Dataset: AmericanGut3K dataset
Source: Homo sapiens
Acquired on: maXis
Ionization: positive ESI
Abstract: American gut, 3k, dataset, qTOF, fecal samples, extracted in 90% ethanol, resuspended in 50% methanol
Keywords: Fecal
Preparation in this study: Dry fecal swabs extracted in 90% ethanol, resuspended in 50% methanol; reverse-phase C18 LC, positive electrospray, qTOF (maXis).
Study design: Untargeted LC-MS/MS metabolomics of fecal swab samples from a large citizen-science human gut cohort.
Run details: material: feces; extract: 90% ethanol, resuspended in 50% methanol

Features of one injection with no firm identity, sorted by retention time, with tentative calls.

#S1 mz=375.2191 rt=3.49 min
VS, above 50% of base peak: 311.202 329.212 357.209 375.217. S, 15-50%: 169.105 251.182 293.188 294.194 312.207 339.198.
The ion is C22H31O5+. This scan alone may not settle the call.

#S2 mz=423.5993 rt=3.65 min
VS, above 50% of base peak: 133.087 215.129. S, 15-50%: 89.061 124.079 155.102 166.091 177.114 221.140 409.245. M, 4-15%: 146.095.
No confident formula. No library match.

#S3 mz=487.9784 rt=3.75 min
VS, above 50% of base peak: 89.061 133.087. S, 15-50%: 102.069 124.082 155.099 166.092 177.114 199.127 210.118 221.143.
No confident formula. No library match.

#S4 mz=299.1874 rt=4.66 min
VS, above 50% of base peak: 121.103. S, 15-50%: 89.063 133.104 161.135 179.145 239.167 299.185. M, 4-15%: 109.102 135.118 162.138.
Ion formula probably C16H27O5+. This scan alone may not settle the call.

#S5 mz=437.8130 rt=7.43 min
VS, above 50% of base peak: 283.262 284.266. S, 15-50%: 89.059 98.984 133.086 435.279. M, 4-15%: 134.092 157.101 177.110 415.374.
By mass alone: 157.101 C12H13+, 89.059 C4H9O2+. No confident formula. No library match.
